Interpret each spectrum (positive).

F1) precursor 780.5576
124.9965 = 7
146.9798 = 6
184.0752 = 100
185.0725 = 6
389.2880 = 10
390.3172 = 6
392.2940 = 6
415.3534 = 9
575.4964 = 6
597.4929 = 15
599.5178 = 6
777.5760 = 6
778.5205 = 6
Ion C44H79NO8P+, likely [M+H]+ of C44H78NO8P; structure open. Likely class: Glycerophospholipids. Confidence 0.85. Elutes at 45.1 min.

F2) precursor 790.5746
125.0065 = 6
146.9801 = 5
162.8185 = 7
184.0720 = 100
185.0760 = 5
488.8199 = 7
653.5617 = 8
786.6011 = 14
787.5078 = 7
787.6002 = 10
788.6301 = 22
Ion C46H81NO7P+, likely [M+H]+ of C46H80NO7P; structure open. Confidence 0.83. Elutes at 45.3 min.
Fragment ions: m/z 184.0720 C5H15NO4P+ | m/z 653.5617 C40H78O4P+

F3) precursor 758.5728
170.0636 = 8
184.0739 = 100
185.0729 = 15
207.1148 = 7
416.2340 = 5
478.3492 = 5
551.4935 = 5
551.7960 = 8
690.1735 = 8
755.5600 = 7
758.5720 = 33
Ion C42H81NO8P+, likely [M+H]+ of C42H80NO8P; structure open. Confidence 0.86. Elutes at 45.4 min.
Fragment ions: m/z 478.3492 C28H48NO5+ | m/z 758.5720 C42H81NO8P+ (precursor)

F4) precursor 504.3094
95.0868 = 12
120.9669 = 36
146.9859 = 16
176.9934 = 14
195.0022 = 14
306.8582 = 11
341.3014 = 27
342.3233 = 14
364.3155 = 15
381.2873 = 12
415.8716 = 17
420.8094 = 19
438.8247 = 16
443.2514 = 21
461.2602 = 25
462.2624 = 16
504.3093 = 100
A weak lead: LPE 18:0, C23H48NO7P, [M+Na]+. Confidence 0.52. Elutes at 45.7 min.
Fragment ions: m/z 95.0868 C7H11+ | m/z 120.9669 C2H2O4P+ | m/z 146.9859 C4H4O4P+ | m/z 195.0022 C3H9NaO6P+ | m/z 341.3014 C21H41O3+ | m/z 364.3155 C21H43NNaO2+ | m/z 443.2514 C21H41NaO6P+ loss of C2H7NO | m/z 461.2602 C21H43NaO7P+ loss of C2H5N | m/z 462.2624 C20H42NNaO7P+ loss of C3H6 | m/z 504.3093 C23H48NNaO7P+ (precursor)

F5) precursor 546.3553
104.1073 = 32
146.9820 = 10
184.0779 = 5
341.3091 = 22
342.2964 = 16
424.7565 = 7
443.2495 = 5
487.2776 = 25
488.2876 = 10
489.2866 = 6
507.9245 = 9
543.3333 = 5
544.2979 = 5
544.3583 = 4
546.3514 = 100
A weak lead: LPC 18:0, C26H54NO7P, [M+Na]+. Confidence 0.56. Elutes at 46.2 min.
Fragment ions: m/z 104.1073 C5H14NO+ | m/z 146.9820 C2H5NaO4P+ | m/z 184.0779 C12H10NO+ | m/z 443.2495 C21H41NaO6P+ | m/z 487.2776 C23H45NaO7P+ loss of C3H9N | m/z 546.3514 C26H54NNaO7P+ (precursor)

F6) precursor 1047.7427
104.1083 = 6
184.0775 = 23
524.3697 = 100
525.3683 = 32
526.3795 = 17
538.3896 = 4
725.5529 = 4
Ion formula C52H109N2O14P2+; adduct and structure open. Some main peaks are unassigned, so the spectrum may be mixed. Elutes at 46.3 min.

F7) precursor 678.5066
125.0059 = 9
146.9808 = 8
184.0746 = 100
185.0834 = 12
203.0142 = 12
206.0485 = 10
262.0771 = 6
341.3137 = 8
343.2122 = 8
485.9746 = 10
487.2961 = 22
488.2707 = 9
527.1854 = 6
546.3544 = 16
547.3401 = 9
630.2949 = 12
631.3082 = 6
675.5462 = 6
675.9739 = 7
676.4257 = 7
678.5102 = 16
Ion C36H73NO8P+, likely [M+H]+ of C36H72NO8P; structure open. Likely class: Glycerophospholipids. Confidence 0.77. Elutes at 46.5 min.

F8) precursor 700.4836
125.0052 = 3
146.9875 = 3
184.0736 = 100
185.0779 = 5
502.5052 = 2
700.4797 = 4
Ion C38H71NO8P+, likely [M+H]+ of C38H70NO8P; structure open. A better scan would help confirm this. Confidence 0.79. Elutes at 46.6 min.
Fragment ions: m/z 184.0736 C5H15NO4P+

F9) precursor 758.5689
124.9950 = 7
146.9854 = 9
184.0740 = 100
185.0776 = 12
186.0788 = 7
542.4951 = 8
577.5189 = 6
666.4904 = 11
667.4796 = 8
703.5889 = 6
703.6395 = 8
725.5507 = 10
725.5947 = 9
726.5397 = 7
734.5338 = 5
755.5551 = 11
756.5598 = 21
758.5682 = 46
Ion C42H81NO8P+, likely [M+H]+ of C42H80NO8P; structure open. Likely class: Glycerophospholipids. Confidence 0.95. Elutes at 46.9 min.
Fragment ions: m/z 146.9854 C4H4O4P+ | m/z 542.4951 C36H64NO2+ | m/z 577.5189 C37H69O4+ | m/z 726.5397 C41H77NO7P+ loss of CH4O | m/z 758.5682 C42H81NO8P+ (precursor)

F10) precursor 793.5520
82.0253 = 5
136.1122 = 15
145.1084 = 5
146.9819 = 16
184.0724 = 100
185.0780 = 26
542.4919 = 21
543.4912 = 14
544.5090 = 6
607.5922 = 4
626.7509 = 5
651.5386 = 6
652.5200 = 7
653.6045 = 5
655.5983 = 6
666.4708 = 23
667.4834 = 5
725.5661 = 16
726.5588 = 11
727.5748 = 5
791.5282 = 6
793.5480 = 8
A weak lead: PC 36:7, C44H74NO8P, [M+NH4]+. Confidence 0.67. Elutes at 47.9 min.
Fragment ions: m/z 136.1122 C9H14N+ | m/z 184.0724 C5H15NO4P+ | m/z 544.5090 C36H66NO2+ | m/z 607.5922 C42H75N2+ | m/z 653.6045 C43H77N2O2+ | m/z 793.5480 C44H78N2O8P+ (precursor)

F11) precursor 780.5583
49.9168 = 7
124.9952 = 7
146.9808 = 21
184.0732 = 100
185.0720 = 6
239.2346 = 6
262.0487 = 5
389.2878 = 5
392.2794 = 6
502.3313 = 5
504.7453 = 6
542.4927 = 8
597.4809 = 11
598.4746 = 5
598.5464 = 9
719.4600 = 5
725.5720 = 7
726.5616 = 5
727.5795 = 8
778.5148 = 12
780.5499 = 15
Ion C44H79NO8P+, likely [M+H]+ of C44H78NO8P; structure open. Likely class: Glycerophospholipids. Confidence 0.82. Elutes at 47.9 min.
Fragment ions: m/z 184.0732 C5H15NO4P+ | m/z 239.2346 C16H31O+ | m/z 392.2794 C23H38NO4+ | m/z 502.3313 C26H49NO6P+ | m/z 542.4927 C36H64NO2+ | m/z 780.5499 C44H79NO8P+ (precursor)

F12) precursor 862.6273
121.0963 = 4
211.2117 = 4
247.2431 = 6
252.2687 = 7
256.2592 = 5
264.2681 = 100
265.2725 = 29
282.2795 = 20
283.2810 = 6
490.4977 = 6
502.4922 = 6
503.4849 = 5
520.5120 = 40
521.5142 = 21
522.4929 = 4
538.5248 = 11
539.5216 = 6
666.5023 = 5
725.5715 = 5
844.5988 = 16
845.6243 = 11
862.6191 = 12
A weak lead: Hex2Cer 34:1;O2, C46H87NO13, [M+H]+. Confidence 0.58. Elutes at 48.1 min.
Fragment ions: m/z 247.2431 C18H31+ | m/z 252.2687 C17H34N+ | m/z 264.2681 C18H34N+ | m/z 282.2795 C18H36NO+ | m/z 490.4977 C33H64NO+ | m/z 503.4849 C34H63O2+ | m/z 520.5120 C34H66NO2+ | m/z 538.5248 C34H68NO3+ | m/z 725.5715 C39H81O11+ | m/z 862.6191 C46H88NO13+ (precursor)

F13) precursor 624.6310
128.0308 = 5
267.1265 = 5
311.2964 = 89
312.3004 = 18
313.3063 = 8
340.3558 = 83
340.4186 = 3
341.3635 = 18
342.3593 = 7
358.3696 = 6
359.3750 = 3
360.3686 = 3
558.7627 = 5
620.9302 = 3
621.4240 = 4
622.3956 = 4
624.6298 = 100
[M+H]+ of C40H81NO3; a weak lead is 2-[2-hydroxyethyl(octadecyl)amino]ethyl octadecanoate, CCCCCCCCCCCCCCCCCCN(CCO)CCOC(=O)CCCCCCCCCCCCCCCCC or something close to it. Likely class: Fatty Acyls. Confidence 0.52. Elutes at 48.3 min.
Fragment ions: m/z 311.2964 C20H39O2+ | m/z 340.3558 C22H46NO+ | m/z 358.3696 C22H48NO2+ | m/z 624.6298 C40H82NO3+ (precursor)
Structure candidates for C40H81NO3 [M+H]+, most likely first: 2-[2-hydroxyethyl(octadecyl)amino]ethyl octadecanoate, CCCCCCCCCCCCCCCCCCN(CCO)CCOC(=O)CCCCCCCCCCCCCCCCC, p=40% | not listed, p=60%

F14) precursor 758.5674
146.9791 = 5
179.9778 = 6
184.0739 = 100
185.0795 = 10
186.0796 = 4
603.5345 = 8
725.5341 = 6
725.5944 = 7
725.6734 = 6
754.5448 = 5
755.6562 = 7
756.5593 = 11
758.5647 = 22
Probably PC 34:2, C42H80NO8P, as [M+H]+. A better scan would help confirm this. Confidence 0.87. Elutes at 48.4 min.
Fragment ions: m/z 603.5345 C39H71O4+

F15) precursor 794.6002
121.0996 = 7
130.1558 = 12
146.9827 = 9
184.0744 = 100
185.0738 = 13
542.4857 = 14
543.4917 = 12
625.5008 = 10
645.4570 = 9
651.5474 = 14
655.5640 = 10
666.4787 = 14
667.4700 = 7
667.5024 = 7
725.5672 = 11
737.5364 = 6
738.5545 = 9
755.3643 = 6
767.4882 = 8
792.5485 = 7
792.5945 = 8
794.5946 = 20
Ion formula probably C46H85NO7P+. Confidence 0.51. Elutes at 48.5 min.
Fragment ions: m/z 121.0996 C9H13+ | m/z 146.9827 C4H4O4P+ | m/z 543.4917 C33H68O3P+ | m/z 651.5474 C40H76O4P+ | m/z 666.4787 C38H69NO6P+ | m/z 667.4700 C38H68O7P+ | m/z 667.5024 C39H72O6P+

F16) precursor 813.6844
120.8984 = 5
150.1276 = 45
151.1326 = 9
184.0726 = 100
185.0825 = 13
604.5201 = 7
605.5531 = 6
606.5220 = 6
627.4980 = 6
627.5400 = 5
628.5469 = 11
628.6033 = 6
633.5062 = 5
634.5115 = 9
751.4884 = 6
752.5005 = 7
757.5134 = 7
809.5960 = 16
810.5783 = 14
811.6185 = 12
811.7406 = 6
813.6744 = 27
Probably SM 42:2;O2, C47H93N2O6P, as [M+H]+. Confidence 0.75. Elutes at 48.5 min.
Fragment ions: m/z 150.1276 C10H16N+ | m/z 184.0726 C5H15NO4P+ | m/z 606.5220 C34H73NO5P+ | m/z 628.6033 C42H78NO2+ | m/z 634.5115 C35H73NO6P+

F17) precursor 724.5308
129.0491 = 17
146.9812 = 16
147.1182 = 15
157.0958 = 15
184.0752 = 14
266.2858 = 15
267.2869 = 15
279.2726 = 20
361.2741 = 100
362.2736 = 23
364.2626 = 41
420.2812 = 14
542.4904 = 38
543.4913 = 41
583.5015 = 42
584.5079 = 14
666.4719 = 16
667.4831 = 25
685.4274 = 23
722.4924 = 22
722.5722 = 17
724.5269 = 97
Ion formula probably C41H75NO7P+. Likely class: Glycerophospholipids. Confidence 0.75. Elutes at 48.7 min.
Fragment ions: m/z 147.1182 C11H15+ | m/z 266.2858 C18H36N+ | m/z 361.2741 C23H37O3+ | m/z 724.5269 C41H75NO7P+ (precursor)

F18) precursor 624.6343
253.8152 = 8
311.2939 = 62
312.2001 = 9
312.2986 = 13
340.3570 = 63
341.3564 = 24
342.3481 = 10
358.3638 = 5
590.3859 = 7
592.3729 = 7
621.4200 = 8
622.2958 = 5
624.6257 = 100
[M+H]+ of C40H81NO3; a weak lead is 2-[2-hydroxyethyl(octadecyl)amino]ethyl octadecanoate, CCCCCCCCCCCCCCCCCCN(CCO)CCOC(=O)CCCCCCCCCCCCCCCCC or something close to it. Likely class: Fatty Acyls. Confidence 0.52. Elutes at 48.8 min.
Fragment ions: m/z 311.2939 C20H39O2+ | m/z 340.3570 C22H46NO+ | m/z 624.6257 C40H82NO3+ (precursor)
Structure candidates for C40H81NO3 [M+H]+, most likely first: 2-[2-hydroxyethyl(octadecyl)amino]ethyl octadecanoate, CCCCCCCCCCCCCCCCCCN(CCO)CCOC(=O)CCCCCCCCCCCCCCCCC, p=39% | not listed, p=61%

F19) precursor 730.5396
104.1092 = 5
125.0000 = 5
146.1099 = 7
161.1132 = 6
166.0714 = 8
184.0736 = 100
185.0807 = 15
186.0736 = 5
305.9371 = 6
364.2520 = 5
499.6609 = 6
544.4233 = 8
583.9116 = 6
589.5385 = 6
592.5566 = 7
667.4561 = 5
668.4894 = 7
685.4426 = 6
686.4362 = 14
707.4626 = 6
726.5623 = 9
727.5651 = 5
Ion C40H77NO8P+, likely [M+H]+ of C40H76NO8P; structure open. Likely class: Glycerophospholipids. Confidence 0.94. Elutes at 48.9 min.
Fragment ions: m/z 125.0000 C2H6O4P+ | m/z 166.0714 C5H12NO5+ | m/z 184.0736 C5H15NO4P+ | m/z 185.0807 C9H13O4+

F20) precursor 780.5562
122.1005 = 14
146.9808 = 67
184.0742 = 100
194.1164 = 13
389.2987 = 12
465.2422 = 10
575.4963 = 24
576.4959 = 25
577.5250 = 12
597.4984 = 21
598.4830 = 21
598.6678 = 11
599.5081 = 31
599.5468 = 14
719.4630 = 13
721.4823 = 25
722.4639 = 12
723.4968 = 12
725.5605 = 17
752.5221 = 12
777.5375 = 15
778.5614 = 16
Probably PC 36:5, C44H78NO8P, as [M+H]+. Confidence 0.75. Elutes at 49.0 min.
Fragment ions: m/z 194.1164 C11H16NO2+ | m/z 465.2422 C25H38O6P+ | m/z 577.5250 C37H69O4+ | m/z 599.5081 C39H67O4+ | m/z 721.4823 C41H70O8P+ loss of C3H9N | m/z 723.4968 C41H72O8P+ loss of C3H7N | m/z 752.5221 C42H75NO8P+ loss of C2H4

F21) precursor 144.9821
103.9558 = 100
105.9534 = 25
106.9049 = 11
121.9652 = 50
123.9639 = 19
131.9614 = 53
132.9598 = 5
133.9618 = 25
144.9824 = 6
Reads as inorganic or metal-containing ion. Confidence 0.80. Elutes at 49.0 min.

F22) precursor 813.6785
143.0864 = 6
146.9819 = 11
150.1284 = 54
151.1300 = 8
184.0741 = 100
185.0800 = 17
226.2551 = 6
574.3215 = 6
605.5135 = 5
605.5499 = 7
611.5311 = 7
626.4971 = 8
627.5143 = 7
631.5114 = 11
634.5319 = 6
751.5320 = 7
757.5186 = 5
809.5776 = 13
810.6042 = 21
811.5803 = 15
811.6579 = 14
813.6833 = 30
Ion formula probably C47H94N2O6P+. Confidence 0.65. Elutes at 49.0 min.
Fragment ions: m/z 143.0864 C11H11+ | m/z 150.1284 C10H16N+ | m/z 226.2551 C15H32N+ | m/z 626.4971 C36H69NO5P+ | m/z 627.5143 C37H72O5P+ | m/z 813.6833 C47H94N2O6P+ (precursor)

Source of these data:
Sample origin: Homo sapiens
Instrument: maXis
Study design: Metabolomics of human cystic fibrosis lung tissue samples analysed by mass spectrometry.
Method: maXis instrument
Material: lung tissue
Clinical group: cystic fibrosis
Data set: CysticFibrosis LungTissue
Tags: Cysticn Fibrosis, lung
Accession: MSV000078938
